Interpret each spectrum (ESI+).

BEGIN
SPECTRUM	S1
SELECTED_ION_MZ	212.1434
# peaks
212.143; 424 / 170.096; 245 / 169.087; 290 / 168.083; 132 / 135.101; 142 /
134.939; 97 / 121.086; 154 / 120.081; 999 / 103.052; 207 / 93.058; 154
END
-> Ion C15H18N+, likely [M+H]+ of C15H17N; structure open. RT = 422 s.
Peak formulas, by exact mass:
- m/z 120.081 C8H10N+
- m/z 170.096 C12H12N+
- m/z 212.143 C15H18N+ precursor

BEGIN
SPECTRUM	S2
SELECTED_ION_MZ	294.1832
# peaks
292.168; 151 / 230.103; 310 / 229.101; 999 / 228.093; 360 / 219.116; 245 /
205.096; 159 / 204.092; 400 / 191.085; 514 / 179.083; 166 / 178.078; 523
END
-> Tentative composition C20H24NO+. Some main peaks are unassigned, so the spectrum may be mixed. RT = 239 s

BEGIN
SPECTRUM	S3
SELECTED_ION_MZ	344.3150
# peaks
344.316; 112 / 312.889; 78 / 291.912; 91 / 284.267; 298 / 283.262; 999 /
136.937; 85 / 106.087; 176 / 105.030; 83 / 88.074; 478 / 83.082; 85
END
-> Ion C20H42NO3+, likely [M+H]+ of C20H41NO3; structure open. RT = 402 s.
Peak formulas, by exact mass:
- m/z 106.087 C4H12NO2+
- m/z 283.262 C18H35O2+
- m/z 344.316 C20H42NO3+ precursor
Possible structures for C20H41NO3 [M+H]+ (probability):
- N,N-bis(2-hydroxyethyl)hexadecanamide, CCCCCCCCCCCCCCCC(=O)N(CCO)CCO 0.43
- other 0.57

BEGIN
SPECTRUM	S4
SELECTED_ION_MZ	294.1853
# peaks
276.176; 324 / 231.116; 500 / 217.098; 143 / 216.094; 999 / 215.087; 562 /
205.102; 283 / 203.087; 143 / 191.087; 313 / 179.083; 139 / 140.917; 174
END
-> Ion formula C20H24NO+; adduct and structure open. A better scan would help confirm this. RT = 217 s

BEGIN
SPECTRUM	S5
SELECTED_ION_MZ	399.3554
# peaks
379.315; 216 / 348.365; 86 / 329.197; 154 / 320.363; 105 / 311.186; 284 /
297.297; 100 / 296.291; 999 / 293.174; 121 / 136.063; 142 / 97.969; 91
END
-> Ion formula C23H47N2O3+; adduct and structure open. A better scan would help confirm this. Some main peaks are unassigned, so the spectrum may be mixed. RT = 389 s

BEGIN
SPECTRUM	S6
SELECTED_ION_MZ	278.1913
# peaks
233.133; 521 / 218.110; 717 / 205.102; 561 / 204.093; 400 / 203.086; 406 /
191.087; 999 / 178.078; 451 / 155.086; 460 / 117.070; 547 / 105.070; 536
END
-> Ion formula C20H24N+; adduct and structure open. RT = 684 s.
Peak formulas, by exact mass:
- m/z 105.070 C8H9+
- m/z 117.070 C9H9+
- m/z 155.086 C12H11+
- m/z 178.078 C14H10+•
- m/z 204.093 C16H12+•
- m/z 205.102 C16H13+
- m/z 218.110 C17H14+•
- m/z 233.133 C18H17+

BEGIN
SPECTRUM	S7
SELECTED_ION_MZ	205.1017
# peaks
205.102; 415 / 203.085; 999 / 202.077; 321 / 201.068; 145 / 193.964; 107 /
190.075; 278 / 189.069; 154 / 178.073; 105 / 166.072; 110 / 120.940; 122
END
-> Tentative composition C16H13+. RT = 276 s

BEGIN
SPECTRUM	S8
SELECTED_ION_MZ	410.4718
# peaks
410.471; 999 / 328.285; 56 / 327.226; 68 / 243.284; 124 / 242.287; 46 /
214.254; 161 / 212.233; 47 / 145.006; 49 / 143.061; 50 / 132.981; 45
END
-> Tentative composition C28H60N+. A better scan would help confirm this. RT = 525 s

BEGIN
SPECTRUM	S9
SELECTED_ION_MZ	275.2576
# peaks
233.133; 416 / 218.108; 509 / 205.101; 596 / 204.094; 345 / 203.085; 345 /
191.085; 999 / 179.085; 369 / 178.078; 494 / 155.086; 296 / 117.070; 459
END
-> Unknown. RT = 515 s

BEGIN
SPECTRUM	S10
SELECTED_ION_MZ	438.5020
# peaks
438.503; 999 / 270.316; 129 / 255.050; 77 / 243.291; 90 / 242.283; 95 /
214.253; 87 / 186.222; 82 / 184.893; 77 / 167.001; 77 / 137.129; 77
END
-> Tentative composition C30H64N+. A better scan would help confirm this. RT = 558 s

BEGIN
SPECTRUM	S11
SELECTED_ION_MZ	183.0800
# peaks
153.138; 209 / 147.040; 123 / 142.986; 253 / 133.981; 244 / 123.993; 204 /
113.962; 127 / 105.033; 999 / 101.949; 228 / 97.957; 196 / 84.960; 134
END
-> [M+H]+ of C13H10O; best candidate, uncertain: Benzophenone, O=C(c1ccccc1)c1ccccc1. Some main peaks are unassigned, so the spectrum may be mixed. RT = 336 s

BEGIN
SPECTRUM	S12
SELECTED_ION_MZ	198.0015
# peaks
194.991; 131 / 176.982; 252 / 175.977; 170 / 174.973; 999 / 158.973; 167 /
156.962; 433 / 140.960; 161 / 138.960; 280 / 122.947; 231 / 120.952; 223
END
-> Likely inorganic or metal-containing ion. RT = 190 s

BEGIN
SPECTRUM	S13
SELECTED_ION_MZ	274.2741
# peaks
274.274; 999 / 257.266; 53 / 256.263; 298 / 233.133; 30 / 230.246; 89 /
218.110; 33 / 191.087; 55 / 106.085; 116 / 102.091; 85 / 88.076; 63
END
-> Ion formula C16H36NO2+; adduct and structure open. RT = 317 s.
Peak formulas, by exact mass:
- m/z 88.076 C4H10NO+
- m/z 102.091 C5H12NO+
- m/z 106.085 C4H12NO2+
- m/z 256.263 C16H34NO+
- m/z 274.274 C16H36NO2+ precursor
Possible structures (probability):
- Palmitic acid, CCCCCCCCCCCCCCCC(=O)O as [M+NH4]+ 0.30
- Lauryldiethanolamine, CCCCCCCCCCCCN(CCO)CCO as [M+H]+ 0.19
- Methyl pentadecanoate, CCCCCCCCCCCCCCC(=O)OC as [M+NH4]+ 0.05
- other 0.46

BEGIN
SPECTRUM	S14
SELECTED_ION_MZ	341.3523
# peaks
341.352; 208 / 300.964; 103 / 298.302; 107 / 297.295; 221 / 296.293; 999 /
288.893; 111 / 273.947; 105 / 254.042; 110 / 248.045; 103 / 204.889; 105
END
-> Tentative composition C21H45N2O+. A better scan would help confirm this. RT = 394 s

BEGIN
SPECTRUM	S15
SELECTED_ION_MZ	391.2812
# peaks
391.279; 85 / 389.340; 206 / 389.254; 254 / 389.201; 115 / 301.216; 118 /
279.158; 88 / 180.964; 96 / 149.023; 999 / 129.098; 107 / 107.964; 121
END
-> Tentative composition C22H40NaO4+. RT = 557 s

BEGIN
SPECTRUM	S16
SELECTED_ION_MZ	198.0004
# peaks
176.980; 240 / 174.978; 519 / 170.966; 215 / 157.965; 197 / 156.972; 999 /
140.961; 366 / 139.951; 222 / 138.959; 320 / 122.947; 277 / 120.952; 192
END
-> Likely inorganic or metal-containing ion. RT = 169 s

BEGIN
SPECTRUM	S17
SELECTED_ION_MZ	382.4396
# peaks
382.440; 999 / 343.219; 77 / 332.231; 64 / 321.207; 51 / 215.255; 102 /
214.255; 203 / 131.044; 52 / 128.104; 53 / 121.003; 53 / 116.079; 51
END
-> Tentative composition C26H56N+. A better scan would help confirm this. RT = 495 s

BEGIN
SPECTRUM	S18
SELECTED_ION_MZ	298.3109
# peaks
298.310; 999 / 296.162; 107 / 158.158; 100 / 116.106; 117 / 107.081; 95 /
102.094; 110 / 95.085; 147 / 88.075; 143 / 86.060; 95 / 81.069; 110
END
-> Tentative composition C19H40NO+. RT = 524 s

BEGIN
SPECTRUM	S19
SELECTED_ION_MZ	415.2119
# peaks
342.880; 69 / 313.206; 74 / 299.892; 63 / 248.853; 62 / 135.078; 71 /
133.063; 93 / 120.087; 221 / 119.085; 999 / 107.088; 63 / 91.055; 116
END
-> Tentative composition C24H31O6+. RT = 352 s.
Peak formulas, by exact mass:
- m/z 91.055 C7H7+
- m/z 119.085 C9H11+

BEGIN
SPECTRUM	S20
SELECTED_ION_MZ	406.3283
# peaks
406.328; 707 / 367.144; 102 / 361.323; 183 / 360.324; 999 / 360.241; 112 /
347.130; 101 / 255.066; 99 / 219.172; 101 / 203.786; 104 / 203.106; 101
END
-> Tentative composition C23H45NNaO3+. Another ion of the same compound would help confirm this. RT = 511 s.
Peak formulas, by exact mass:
- m/z 219.172 C13H24NaO+
- m/z 360.324 C22H43NNaO+
- m/z 406.328 C23H45NNaO3+ precursor

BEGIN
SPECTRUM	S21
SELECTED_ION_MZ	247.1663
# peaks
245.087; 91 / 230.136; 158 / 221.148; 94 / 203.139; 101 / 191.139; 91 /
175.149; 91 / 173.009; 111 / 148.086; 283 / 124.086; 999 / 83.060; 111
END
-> Tentative composition C12H19N6+. RT = 514 s

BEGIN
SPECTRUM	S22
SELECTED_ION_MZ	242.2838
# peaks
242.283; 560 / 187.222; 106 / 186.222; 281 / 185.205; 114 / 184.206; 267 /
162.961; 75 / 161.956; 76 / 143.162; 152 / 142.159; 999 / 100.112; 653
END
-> Ion formula C16H36N+; adduct and structure open. A better scan would help confirm this. RT = 282 s.
Peak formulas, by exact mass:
- m/z 100.112 C6H14N+
- m/z 142.159 C9H20N+
- m/z 184.206 C12H26N+
- m/z 186.222 C12H28N+
- m/z 242.283 C16H36N+ precursor

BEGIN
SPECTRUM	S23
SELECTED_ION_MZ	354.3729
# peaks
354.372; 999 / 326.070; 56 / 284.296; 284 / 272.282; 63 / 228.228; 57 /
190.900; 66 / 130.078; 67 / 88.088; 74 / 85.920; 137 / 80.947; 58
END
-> Tentative composition C23H48NO+. RT = 572 s

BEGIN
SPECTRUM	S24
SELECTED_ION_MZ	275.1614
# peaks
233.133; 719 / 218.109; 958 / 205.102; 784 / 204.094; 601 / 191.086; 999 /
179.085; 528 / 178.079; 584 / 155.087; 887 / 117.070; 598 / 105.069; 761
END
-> Low-mass fragments fit 105.069 C8H9+. RT = 362 s

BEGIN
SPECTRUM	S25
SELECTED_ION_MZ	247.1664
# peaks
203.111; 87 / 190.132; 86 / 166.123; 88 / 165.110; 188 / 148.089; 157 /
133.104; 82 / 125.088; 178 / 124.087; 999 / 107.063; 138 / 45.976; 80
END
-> Tentative composition C11H23N2O4+. RT = 580 s.
Peak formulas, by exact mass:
- m/z 166.123 C10H16NO+

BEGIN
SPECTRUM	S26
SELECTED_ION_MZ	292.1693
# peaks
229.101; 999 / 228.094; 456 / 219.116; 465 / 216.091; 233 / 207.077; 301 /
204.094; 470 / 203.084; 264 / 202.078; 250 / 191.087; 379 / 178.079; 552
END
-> Tentative composition C20H22NO+. A better scan would help confirm this. RT = 241 s

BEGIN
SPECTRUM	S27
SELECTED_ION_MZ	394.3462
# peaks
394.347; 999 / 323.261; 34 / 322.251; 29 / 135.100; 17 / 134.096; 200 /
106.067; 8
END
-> Likely DODPA, CC(C)(C)CC(C)(C)c1ccc(Nc2ccc(C(C)(C)CC(C)(C)C)cc2)cc1 (C28H43N, [M+H]+). Class: Benzene and substituted derivatives. RT = 589 s.
Peak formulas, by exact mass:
- m/z 134.096 C9H12N+
- m/z 322.251 C23H32N+ (piece *C(C)(C)c1ccc(Nc2ccc(C(C)(C)CC(C)(C)C)cc2)cc1)
- m/z 323.261 C23H33N+•
- m/z 394.347 C28H44N+ precursor
Possible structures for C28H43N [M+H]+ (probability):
- DODPA, CC(C)(C)CC(C)(C)c1ccc(Nc2ccc(C(C)(C)CC(C)(C)C)cc2)cc1 0.71
- CCCCCC(C)(C)c1ccc(Nc2ccc(C(C)(C)CCCCC)cc2)cc1 0.12
- CCC(C)(C)C(C)(C)c1ccc(Nc2ccc(C(C)(C)C(C)(C)CC)cc2)cc1 0.04
- other 0.13

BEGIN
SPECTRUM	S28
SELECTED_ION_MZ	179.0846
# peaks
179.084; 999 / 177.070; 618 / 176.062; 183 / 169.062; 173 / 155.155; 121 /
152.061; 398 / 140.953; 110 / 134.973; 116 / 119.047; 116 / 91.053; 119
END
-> Ion formula C14H11+; adduct and structure open. A better scan would help confirm this. RT = 270 s

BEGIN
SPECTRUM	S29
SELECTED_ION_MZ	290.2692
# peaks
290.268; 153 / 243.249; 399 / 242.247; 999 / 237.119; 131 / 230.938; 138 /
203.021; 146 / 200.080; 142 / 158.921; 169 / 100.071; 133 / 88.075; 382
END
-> Tentative composition C16H36NO3+. Some main peaks are unassigned, so the spectrum may be mixed. RT = 320 s

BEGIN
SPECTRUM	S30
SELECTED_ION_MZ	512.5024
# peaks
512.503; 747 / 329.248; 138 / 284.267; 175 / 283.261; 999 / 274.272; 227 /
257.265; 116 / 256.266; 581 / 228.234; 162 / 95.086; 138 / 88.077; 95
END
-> Tentative composition C32H66NO3+. RT = 543 s.
Peak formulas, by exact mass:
- m/z 88.077 C4H10NO+
- m/z 95.086 C7H11+
- m/z 274.272 C16H36NO2+
- m/z 283.261 C18H35O2+
- m/z 512.503 C32H66NO3+ precursor

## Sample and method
MS platform: maXis
Run type: blank
Method: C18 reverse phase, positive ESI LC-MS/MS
Keywords: Metabolomics
Repository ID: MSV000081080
